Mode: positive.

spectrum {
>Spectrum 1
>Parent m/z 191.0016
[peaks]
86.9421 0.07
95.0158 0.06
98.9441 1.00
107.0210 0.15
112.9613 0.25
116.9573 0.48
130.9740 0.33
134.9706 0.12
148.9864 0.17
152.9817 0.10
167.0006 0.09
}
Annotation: Likely inorganic or metal-containing ion. Confidence 0.80. Retention 1.7 min.

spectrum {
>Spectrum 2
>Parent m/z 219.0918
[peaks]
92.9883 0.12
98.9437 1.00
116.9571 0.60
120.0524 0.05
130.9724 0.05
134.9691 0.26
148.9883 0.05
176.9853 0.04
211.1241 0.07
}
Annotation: Likely inorganic or metal-containing ion. Confidence 0.80. Retention 1.8 min.

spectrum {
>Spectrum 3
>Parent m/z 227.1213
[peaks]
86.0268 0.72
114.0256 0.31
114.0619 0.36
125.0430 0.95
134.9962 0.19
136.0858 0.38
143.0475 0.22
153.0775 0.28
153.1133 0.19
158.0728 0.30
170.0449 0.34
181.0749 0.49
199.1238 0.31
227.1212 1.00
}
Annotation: Small ions: 153.1133 C7H13N4+. Formula: undetermined. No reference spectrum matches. Retention 1.9 min.

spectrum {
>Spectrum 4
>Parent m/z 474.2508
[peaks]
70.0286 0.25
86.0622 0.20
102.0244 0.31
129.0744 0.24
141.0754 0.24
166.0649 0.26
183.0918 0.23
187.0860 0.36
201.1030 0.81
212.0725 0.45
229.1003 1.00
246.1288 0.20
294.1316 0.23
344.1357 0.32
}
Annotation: Small ions: 70.0286 C3H4NO+. Formula: undetermined. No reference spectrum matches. Retention 2.0 min.

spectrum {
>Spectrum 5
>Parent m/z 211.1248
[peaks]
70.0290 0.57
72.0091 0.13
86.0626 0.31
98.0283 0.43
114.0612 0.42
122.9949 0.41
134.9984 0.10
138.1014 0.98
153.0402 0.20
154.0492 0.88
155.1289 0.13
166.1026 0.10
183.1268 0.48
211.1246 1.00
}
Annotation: Formula: undetermined. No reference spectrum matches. Retention 2.1 min.

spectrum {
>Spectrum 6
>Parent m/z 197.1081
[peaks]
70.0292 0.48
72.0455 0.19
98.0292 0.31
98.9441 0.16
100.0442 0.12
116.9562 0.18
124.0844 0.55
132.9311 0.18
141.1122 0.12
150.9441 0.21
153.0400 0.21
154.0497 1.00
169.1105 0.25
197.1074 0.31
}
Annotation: Formula: undetermined. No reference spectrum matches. Retention 2.2 min.

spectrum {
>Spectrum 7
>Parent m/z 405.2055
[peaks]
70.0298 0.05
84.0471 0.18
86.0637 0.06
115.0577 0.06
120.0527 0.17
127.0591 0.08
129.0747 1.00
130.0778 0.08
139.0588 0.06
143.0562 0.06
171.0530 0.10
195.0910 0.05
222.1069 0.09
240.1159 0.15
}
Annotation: Likely magnesium adduct ion: MgC14H34N2O8Na+. Confidence 0.58. Retention 2.2 min.

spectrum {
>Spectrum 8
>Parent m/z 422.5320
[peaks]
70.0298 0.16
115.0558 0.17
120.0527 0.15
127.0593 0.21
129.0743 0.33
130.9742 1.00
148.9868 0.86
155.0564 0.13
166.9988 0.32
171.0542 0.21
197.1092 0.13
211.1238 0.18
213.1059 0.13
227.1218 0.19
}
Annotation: Likely inorganic or metal-containing ion. A better scan would help confirm this. Confidence 0.78. Retention 2.2 min.

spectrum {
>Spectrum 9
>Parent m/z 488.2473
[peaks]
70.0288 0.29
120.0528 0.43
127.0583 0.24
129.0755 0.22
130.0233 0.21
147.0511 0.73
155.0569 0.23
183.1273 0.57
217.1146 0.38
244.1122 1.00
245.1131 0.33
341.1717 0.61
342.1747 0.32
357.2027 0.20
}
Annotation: Small ions: 70.0288 C3H4NO+. Formula: undetermined. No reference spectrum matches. Retention 2.2 min.

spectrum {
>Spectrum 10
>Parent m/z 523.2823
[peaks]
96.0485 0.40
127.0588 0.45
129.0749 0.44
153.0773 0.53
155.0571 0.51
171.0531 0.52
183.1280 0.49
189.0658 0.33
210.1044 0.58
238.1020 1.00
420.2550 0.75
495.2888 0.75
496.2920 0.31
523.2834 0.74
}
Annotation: Small ions: 153.0773 C6H9N4O+. Formula: undetermined. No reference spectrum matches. Retention 2.4 min.

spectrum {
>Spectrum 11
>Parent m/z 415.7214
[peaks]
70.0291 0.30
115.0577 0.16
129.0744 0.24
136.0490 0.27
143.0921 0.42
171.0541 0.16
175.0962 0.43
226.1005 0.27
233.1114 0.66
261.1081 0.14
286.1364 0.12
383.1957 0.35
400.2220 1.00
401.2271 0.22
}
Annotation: Small ions: 70.0291 C3H4NO+. Formula: undetermined. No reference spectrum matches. Retention 2.4 min.

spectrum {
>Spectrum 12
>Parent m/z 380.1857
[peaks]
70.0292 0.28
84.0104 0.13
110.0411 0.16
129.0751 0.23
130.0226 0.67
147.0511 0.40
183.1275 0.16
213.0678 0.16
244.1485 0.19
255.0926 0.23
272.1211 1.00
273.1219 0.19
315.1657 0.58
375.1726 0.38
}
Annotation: Small ions: 70.0292 C3H4NO+. Formula: undetermined. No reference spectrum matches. Retention 2.4 min.

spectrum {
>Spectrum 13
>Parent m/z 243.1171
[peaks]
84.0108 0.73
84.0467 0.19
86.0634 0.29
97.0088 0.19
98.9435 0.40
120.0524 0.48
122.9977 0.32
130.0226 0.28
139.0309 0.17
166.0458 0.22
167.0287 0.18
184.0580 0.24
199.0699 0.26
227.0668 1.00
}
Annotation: Formula: undetermined. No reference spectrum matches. Retention 2.5 min.

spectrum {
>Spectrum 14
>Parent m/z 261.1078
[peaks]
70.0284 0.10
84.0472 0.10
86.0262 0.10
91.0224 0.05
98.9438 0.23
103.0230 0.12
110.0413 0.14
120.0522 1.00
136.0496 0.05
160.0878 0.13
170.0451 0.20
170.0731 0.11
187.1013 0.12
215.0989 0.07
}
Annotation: Neutral losses: C3H9NO2 to 170.0451. Small ions: 170.0451 C7H8NO4+, 70.0284 C3H4NO+. Formula: undetermined. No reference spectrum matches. Retention 2.5 min.

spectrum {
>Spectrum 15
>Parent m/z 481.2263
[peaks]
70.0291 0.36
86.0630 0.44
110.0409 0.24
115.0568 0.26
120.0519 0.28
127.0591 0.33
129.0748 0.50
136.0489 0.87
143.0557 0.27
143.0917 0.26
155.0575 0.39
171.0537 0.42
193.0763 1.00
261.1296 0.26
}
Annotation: Small ions: 70.0291 C3H4NO+. Formula: undetermined. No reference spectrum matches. Retention 2.5 min.

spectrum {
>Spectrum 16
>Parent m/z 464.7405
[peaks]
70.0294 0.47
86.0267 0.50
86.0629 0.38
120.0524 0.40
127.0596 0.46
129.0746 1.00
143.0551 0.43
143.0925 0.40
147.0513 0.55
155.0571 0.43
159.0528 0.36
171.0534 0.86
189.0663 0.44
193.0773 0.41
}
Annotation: Small ions: 143.0925 C5H11N4O+. Formula: undetermined. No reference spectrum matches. Retention 2.5 min.

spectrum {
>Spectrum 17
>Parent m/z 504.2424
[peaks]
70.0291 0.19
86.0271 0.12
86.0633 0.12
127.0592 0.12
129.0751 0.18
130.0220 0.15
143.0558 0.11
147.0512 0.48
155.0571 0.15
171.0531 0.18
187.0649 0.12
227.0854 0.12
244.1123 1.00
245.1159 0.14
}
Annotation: Small ions: 70.0291 C3H4NO+. Formula: undetermined. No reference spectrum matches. Retention 2.5 min.

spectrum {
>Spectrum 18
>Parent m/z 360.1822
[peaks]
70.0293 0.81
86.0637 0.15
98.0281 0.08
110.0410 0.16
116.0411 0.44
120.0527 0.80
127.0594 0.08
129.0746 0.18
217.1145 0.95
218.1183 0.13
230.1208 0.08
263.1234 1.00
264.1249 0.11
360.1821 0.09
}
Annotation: Small ions: 70.0293 C3H4NO+. Formula: undetermined. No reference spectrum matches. Retention 2.6 min.

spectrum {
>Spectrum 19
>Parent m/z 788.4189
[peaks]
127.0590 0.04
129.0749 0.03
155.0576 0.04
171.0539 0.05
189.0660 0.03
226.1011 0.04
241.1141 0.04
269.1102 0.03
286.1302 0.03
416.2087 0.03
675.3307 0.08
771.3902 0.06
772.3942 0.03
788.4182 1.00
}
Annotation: Neutral losses: NH3 to 771.3902. Formula: undetermined. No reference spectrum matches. Retention 2.7 min.

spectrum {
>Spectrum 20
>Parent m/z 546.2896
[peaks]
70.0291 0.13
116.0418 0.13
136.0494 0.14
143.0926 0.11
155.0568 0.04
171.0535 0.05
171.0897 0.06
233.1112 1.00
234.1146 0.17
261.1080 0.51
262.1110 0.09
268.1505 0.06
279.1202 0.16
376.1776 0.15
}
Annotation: Small ions: 143.0926 C5H11N4O+, 70.0291 C3H4NO+. Formula: undetermined. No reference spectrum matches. Retention 2.7 min.

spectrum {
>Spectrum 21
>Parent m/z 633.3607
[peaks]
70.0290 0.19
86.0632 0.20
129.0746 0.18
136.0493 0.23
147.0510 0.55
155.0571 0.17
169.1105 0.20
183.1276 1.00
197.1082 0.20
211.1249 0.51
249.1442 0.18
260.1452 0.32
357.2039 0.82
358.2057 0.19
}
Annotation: Small ions: 70.0290 C3H4NO+. Formula: undetermined. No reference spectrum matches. Retention 2.8 min.

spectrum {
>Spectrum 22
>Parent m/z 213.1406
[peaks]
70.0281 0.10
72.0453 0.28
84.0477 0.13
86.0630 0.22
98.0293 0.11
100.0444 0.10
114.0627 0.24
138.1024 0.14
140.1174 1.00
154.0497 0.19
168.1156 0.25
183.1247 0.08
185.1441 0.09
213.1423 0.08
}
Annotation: Formula: undetermined. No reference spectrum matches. Retention 3.0 min.

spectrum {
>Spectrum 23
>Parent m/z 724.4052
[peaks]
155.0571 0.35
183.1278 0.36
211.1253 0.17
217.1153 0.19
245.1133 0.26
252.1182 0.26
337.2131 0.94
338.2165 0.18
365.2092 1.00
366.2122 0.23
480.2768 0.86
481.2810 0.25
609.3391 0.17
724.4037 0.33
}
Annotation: Formula: undetermined. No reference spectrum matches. Retention 3.2 min.

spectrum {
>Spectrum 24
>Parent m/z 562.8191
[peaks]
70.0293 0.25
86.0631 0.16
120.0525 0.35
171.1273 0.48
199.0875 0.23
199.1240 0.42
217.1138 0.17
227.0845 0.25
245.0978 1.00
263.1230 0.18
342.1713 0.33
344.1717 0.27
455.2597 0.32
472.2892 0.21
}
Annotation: Small ions: 70.0293 C3H4NO+. Formula: undetermined. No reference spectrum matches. Retention 3.4 min.

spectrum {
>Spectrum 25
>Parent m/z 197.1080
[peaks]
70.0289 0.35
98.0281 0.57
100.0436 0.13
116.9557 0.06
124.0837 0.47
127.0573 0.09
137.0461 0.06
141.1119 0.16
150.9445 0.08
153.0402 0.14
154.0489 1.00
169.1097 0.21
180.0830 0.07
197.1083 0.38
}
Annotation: Formula: undetermined. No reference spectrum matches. Retention 3.9 min.

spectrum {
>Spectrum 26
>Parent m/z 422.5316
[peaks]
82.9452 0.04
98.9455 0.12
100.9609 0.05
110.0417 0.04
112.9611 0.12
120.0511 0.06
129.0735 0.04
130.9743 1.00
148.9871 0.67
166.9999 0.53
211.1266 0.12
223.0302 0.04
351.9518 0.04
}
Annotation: Likely inorganic or metal-containing ion. Confidence 0.80. Retention 4.0 min.

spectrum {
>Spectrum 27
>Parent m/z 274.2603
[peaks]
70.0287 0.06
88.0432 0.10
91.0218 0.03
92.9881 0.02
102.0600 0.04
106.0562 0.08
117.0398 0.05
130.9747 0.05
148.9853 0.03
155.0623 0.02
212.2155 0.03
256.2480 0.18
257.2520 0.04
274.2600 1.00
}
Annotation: Neutral losses: H2O to 256.2480. Small ions: 70.0287 C3H4NO+. Formula: undetermined. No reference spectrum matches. Retention 4.2 min.

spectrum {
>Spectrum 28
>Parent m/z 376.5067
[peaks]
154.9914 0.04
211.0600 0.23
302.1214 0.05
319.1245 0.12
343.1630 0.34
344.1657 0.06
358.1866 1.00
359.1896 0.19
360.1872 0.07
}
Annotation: Likely inorganic or metal-containing ion. A better scan would help confirm this. Confidence 0.63. Retention 4.6 min.

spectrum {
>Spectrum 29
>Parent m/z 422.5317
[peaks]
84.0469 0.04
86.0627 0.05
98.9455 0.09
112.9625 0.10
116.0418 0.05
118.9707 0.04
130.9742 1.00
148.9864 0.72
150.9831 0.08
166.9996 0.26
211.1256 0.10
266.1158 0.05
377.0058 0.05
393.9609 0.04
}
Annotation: Likely inorganic or metal-containing ion. Confidence 0.80. Retention 4.7 min.

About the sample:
Source: Staphylococcus sp.
Acquired on: impact HD
Preparation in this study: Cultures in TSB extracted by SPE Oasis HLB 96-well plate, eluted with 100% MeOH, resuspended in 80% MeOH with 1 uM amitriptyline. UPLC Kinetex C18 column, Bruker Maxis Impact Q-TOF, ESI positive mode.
Extract: SPE HLB, 100% MeOH elution
Setting: human skin isolate
Medium: TSB
Material: culture extract of skin isolate
Project: Human Skin Microbiome Isolates
Accession: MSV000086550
